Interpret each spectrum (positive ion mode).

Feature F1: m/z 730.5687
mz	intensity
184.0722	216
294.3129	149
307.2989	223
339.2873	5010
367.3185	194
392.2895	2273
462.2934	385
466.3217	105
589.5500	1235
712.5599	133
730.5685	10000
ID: Tentatively the lipid PE O-36:2 (C41H80NO7P, [M+H]+). (p = 0.55). Eluted at 473 s.
Peaks:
184.0722: C5H15NO4P+
307.2989: C21H39O+
339.2873: C21H39O3+
392.2895: C20H43NO4P+
589.5500: C39H73O3+
730.5685: precursor

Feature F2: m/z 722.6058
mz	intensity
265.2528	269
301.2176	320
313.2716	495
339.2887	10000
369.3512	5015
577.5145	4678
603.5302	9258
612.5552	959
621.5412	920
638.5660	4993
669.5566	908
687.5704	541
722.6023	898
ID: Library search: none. Candidate ion formulas, none certain: C40H85NO7P+, score 0.22. Eluted at 483 s.

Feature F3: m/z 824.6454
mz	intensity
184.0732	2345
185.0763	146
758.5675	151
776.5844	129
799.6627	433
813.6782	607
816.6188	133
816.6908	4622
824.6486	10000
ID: Ion formula probably C48H91NO7P+. Eluted at 484 s.

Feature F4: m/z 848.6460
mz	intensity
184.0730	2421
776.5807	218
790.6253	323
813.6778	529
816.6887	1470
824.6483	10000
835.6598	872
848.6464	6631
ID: Ion formula probably C50H91NO7P+. Eluted at 484 s.

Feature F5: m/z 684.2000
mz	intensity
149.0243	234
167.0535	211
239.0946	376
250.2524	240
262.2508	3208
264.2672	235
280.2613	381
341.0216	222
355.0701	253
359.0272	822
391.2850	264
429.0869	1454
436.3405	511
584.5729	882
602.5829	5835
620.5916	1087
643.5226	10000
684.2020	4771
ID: Reads as siloxane background ion. A better scan would help confirm this. (p = 0.93). Eluted at 488 s.

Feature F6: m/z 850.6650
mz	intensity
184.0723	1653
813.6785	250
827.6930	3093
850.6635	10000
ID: Ion formula probably C50H93NO7P+. Eluted at 489 s.

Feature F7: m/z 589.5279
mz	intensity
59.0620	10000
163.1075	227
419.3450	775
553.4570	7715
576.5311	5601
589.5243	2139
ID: Composition C37H69N2O3+; not identified further. This ion alone may not settle the call. Some main peaks are unassigned, so the spectrum may be mixed. Eluted at 496 s.

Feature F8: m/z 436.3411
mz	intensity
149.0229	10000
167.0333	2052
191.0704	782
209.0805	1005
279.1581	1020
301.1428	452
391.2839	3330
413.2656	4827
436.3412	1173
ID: Likely formula C26H42O4 ([M+NH4]+, ion C26H46NO4+). Class: Benzene and substituted derivatives. A better scan would help confirm this. (p = 0.87). Eluted at 501 s.
Peaks:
149.0229: C8H5O3+
167.0333: C8H7O4+
191.0704: C11H11O3+
209.0805: C11H13O4+
279.1581: C16H23O4+
391.2839: C24H39O4+ loss of C2H7N
436.3412: precursor

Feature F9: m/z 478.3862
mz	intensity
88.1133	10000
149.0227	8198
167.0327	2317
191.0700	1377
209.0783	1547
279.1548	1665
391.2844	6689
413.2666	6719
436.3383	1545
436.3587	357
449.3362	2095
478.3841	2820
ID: Ion formula probably C29H52NO4+. A better scan would help confirm this. Eluted at 501 s.

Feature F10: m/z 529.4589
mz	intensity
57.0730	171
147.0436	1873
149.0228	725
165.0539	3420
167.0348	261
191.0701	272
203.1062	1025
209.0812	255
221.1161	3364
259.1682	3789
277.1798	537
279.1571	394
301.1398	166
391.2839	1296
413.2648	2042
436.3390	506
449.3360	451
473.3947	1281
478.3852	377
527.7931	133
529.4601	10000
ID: [M+H]+ of C35H60O3; a weak lead is CCCCCCCCCCCCCCCCCCOC(=O)C=Cc1cc(C(C)(C)C)c(O)c(C(C)(C)C)c1 or something close to it. (p = 0.65). Eluted at 501 s.
Peaks:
147.0436: C9H7O2+
149.0228: C8H5O3+
165.0539: C9H9O3+
191.0701: C11H11O3+
203.1062: C13H15O2+
221.1161: C13H17O3+
259.1682: C17H23O2+
277.1798: C17H25O3+
473.3947: C31H53O3+ loss of C4H8
529.4601: precursor
Structure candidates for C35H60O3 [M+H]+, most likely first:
CCCCCCCCCCCCCCCCCCOC(=O)C=Cc1cc(C(C)(C)C)c(O)c(C(C)(C)C)c1, p=0.65
something else, p=0.35

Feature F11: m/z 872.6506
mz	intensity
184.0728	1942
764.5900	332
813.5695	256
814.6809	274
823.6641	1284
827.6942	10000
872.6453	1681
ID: Ion formula probably C50H92NNaO7P+. This ion alone may not settle the call. Some main peaks are unassigned, so the spectrum may be mixed. Eluted at 503 s.

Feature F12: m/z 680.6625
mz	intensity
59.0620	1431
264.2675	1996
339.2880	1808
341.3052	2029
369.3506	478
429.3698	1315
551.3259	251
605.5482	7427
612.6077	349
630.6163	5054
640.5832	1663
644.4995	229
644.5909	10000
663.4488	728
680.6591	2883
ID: Reads as inorganic or metal-containing ion. A better scan would help confirm this. (p = 0.72). Eluted at 511 s.

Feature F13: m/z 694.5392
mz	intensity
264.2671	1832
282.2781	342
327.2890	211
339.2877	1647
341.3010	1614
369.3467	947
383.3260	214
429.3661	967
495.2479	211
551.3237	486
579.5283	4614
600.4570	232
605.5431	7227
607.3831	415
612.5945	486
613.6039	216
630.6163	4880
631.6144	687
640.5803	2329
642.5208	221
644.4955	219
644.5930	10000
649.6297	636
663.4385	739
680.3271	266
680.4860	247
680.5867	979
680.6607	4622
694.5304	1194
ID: Ion formula probably C37H77NO8P+. A better scan would help confirm this. Some main peaks are unassigned, so the spectrum may be mixed. Eluted at 511 s.

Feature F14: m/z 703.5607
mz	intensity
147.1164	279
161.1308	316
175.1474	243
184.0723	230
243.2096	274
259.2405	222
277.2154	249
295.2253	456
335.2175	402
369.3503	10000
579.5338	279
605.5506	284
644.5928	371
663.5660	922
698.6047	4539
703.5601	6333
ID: Ion formula probably C45H76NaO4+. (p = 0.57). Eluted at 512 s.
Peaks:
335.2175: C18H32NaO4+
703.5601: precursor

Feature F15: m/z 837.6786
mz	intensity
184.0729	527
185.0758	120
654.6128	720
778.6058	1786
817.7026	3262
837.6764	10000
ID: Ion formula probably C47H95N2NaO6P+. Eluted at 512 s.

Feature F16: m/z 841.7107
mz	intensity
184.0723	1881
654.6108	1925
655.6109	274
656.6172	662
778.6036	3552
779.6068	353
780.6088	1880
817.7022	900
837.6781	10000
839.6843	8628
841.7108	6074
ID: Ion formula probably C49H98N2O6P+. Some main peaks are unassigned, so the spectrum may be mixed. Eluted at 513 s.

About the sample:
Organism or sample type: Homo sapiens
Material: plasma
Project: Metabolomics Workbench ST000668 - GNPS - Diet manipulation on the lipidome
